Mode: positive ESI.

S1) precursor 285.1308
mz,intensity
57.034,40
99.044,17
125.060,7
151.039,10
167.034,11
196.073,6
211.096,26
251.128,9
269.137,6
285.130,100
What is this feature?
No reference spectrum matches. No confident formula. By mass alone: 57.034 C3H5O+. Retention 2.4 min.

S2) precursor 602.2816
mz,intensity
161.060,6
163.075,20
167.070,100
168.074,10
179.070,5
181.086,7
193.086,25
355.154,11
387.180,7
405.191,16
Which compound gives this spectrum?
Likely formula C28H40O13 ([M+NH4]+, ion C28H44NO13+). This scan alone may not settle the call. Retention 2.4 min.
Peaks: m/z 405.191 C22H29O7+ loss of C6H15NO6; m/z 193.086 C11H13O3+; m/z 181.086 C10H13O3+; m/z 179.070 C10H11O3+; m/z 167.070 C9H11O3+; m/z 163.075 C10H11O2+; m/z 161.060 C10H9O2+
Chance of each structure for C28H40O13 [M+NH4]+: COc1cc(CC(CO)C(COC2OC(CO)C(O)C(O)C2O)Cc2cc(OC)c(O)c(OC)c2)cc(OC)c1O (17%); COCC(Cc1cc(OC)c(O)c(OC)c1)C(COC1OC(CO)C(O)C(O)C1O)Cc1cc(O)c(O)c(OC)c1 (3%); other (80%)

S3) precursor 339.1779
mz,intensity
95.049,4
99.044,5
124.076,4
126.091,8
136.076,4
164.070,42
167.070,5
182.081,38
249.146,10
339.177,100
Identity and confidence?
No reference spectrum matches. No confident formula. By mass alone: 136.076 C8H10NO+. Retention 2.4 min.

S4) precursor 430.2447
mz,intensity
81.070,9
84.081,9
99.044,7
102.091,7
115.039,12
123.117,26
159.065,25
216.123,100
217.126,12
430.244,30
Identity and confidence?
[M+H]+ of C21H35NO8, probably COC(=O)CCC(=O)OCCN1C(C)(C)CC(OC(=O)CCC(=O)OC)CC1(C)C. Class: Carboxylic acids and derivatives. Retention 2.4 min.
Peaks: m/z 430.244 precursor; m/z 216.123 C10H18NO4+; m/z 159.065 C7H11O4+; m/z 123.117 C9H15+; m/z 115.039 C5H7O3+; m/z 102.091 C5H12NO+; m/z 99.044 C5H7O2+; m/z 84.081 C5H10N+ tetrahydropyridinium (piperidine type); m/z 81.070 C6H9+
Chance of each structure for C21H35NO8 [M+H]+: COC(=O)CCC(=O)OCCN1C(C)(C)CC(OC(=O)CCC(=O)OC)CC1(C)C (77%); other (23%)

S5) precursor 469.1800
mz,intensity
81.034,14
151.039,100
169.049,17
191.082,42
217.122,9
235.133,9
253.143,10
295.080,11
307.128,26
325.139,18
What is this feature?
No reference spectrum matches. Ranked ion formulas (unconfirmed): C21H29N2O10+ 0.54; C25H29N2O5S+ 0.15. If right, neutral C21H28N2O10, [M+H]+. Under C21H29N2O10+: main product ions: 325.139 C15H21N2O6+, 307.128 C15H19N2O5+, 295.080 C14H15O7+, 253.143 C14H21O4+, 235.133 C14H19O3+, 217.122 C14H17O2+, 191.082 C10H11N2O2+, 169.049 C8H9O4+, 151.039 C8H7O3+, 81.034 C5H5O+. Mass differences fit C6H10O5 to 307.128. Retention 2.4 min.

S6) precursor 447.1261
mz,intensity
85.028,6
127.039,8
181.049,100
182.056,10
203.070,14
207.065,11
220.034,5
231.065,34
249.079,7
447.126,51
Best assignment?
Tentative composition C20H24NaO10+. This ion alone may not settle the call. Retention 2.4 min.
Peaks: m/z 447.126 precursor; m/z 231.065 C13H11O4+; m/z 207.065 C11H11O4+; m/z 203.070 C12H11O3+; m/z 181.049 C9H9O4+; m/z 127.039 C6H7O3+; m/z 85.028 C4H5O2+

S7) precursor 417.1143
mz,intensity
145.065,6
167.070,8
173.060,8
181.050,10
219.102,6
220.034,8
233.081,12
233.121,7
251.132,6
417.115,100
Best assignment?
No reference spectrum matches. Ranked ion formulas (unconfirmed): C20H22ClN4O2S+ 0.09; C17H25N2O6S2+ 0.09. Retention 2.4 min.

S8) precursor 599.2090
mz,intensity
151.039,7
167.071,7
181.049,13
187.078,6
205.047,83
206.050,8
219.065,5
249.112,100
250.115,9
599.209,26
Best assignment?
Likely formula C29H36O12 ([M+Na]+, ion C29H36NaO12+). Retention 2.4 min.
Peaks: m/z 599.209 precursor; m/z 249.112 C14H17O4+; m/z 219.065 C12H11O4+; m/z 205.047 C9H10NaO4+; m/z 181.049 C9H9O4+; m/z 167.071 C9H11O3+; m/z 151.039 C8H7O3+

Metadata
Sample origin: Homo sapiens
Instrument: Q Exactive
Preparation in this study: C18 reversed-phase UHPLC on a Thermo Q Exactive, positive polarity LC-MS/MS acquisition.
Material: feces
Method: C18 RP-UHPLC, positive mode, Q Exactive
Title: ONR HumanStudy
Keywords: Sleep
